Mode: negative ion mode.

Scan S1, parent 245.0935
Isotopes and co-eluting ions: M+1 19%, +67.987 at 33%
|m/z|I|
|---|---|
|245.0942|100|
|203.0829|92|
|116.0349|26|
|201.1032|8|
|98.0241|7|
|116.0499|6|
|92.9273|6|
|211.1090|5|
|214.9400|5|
[M-H]- of C13H14N2O3, probably N-Acetyltryptophan, CC(=O)NC(Cc1c[nH]c2ccccc12)C(=O)O. Class: Carboxylic acids and derivatives. (p = 0.72). It comes off at 0.9 min. Collision energy 25.
Possible structures for C13H14N2O3 [M-H]- (probability): 72% N-Acetyltryptophan, CC(=O)NC(Cc1c[nH]c2ccccc12)C(=O)O; 28% not listed
Fragment ions: 245.0942: C13H13N2O3- (precursor); 203.0829: C11H11N2O2- (C2H2O lost); 201.1032: C12H13N2O- (CO2 lost); 116.0349: C4H6NO3- (piece *C(NC(C)=O)C(=O)O); 98.0241: C4H4NO2-

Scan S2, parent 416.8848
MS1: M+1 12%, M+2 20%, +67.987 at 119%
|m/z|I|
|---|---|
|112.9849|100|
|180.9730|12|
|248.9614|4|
Probably not a sample metabolite as such: salt cluster ion, C6H6O12Na3K2-. (p = 0.88). It comes off at 0.9 min. Collision energy 25.

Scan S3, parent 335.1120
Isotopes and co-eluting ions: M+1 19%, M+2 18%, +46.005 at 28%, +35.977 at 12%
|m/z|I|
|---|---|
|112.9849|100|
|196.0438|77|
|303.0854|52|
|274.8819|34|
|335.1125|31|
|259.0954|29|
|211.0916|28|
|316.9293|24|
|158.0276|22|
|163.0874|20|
Losses from the precursor: CH4O to 303.0854. Tentative formulas, best first: C13H23N2O4S2- (score 0.14, explains 48%). It comes off at 0.9 min. Collision energy 25.

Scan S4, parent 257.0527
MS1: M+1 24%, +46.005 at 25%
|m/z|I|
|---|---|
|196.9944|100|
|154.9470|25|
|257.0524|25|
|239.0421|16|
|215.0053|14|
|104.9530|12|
Losses from the precursor: H2O to 239.0421, C3H6 to 215.0053. Tentative formulas, best first: C10H14N2O2PS- (score 0.11, explains 46%). It comes off at 0.9 min. Collision energy 25.

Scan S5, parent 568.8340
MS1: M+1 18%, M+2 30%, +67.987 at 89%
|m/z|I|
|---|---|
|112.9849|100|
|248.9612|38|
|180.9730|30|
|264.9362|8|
Likely inorganic or metal-containing ion. (p = 0.80). It comes off at 0.9 min. Collision energy 25.

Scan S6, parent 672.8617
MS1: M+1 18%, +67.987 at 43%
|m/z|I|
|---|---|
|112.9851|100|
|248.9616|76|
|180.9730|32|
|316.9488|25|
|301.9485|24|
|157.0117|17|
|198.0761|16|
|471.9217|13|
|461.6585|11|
Likely inorganic or metal-containing ion. (p = 0.80). It comes off at 0.9 min. Collision energy 25.

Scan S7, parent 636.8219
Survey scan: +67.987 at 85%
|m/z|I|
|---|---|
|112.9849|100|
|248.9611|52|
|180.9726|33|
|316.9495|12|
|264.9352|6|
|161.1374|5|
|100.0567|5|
Likely inorganic or metal-containing ion. (p = 0.80). It comes off at 0.9 min. Collision energy 25.

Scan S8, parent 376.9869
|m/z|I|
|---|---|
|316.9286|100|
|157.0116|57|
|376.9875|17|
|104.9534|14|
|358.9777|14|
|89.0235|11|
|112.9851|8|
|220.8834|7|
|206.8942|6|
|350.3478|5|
Likely inorganic or metal-containing ion. (p = 0.65) The spectrum may be mixed. It comes off at 0.9 min. Collision energy 25.

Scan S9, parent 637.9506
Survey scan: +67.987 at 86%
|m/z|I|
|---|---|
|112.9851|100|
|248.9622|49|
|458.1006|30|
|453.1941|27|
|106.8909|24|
Likely inorganic or metal-containing ion. (p = 0.65). It comes off at 1.0 min. Collision energy 25.

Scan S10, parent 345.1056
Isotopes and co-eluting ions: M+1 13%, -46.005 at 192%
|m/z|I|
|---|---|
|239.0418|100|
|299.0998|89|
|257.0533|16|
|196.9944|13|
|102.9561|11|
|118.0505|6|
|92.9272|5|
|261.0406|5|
Losses from the precursor: CH2O2 to 299.0998. Tentative formulas, best first: C14H22N2O4PS- (score 0.09, explains 69%). It comes off at 1.0 min. Collision energy 25.

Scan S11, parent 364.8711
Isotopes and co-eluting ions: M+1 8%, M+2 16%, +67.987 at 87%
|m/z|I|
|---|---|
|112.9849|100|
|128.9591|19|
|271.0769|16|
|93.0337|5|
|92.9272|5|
Likely inorganic or metal-containing ion. (p = 0.80). It comes off at 1.0 min. Collision energy 25.

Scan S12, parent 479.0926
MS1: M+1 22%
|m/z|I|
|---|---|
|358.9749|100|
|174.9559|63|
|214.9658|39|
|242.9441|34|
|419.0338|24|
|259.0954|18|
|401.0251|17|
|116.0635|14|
Likely inorganic or metal-containing ion. (p = 0.80). It comes off at 1.0 min. Collision energy 25.

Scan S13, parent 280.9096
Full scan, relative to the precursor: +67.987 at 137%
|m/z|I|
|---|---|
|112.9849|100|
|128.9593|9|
Likely inorganic or metal-containing ion. (p = 0.65). It comes off at 1.0 min. Collision energy 25.

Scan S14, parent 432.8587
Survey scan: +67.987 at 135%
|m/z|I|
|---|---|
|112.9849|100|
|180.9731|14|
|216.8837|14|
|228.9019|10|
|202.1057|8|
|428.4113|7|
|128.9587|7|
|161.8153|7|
Likely inorganic or metal-containing ion. (p = 0.80). It comes off at 1.0 min. Collision energy 25.

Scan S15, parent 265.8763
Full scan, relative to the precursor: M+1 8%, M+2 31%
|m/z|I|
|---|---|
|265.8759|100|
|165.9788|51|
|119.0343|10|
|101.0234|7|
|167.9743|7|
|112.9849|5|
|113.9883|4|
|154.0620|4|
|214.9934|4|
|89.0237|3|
Likely inorganic or metal-containing ion. (p = 0.80). It comes off at 1.0 min. Collision energy 25.

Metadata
Organism or sample type: Homo sapiens
Instrument: ABI Sciex 6600 TripleTOF
Sample metadata: genotype: circLARP2 knockout; material: Cultured cells; strain: PLC/PRF/5 (PLC) hepatocellular carcinoma cell line; chromatography: HILIC; ACQUITY UPLC BEH Amide (100 x 2.1mm,1.7um)
Project: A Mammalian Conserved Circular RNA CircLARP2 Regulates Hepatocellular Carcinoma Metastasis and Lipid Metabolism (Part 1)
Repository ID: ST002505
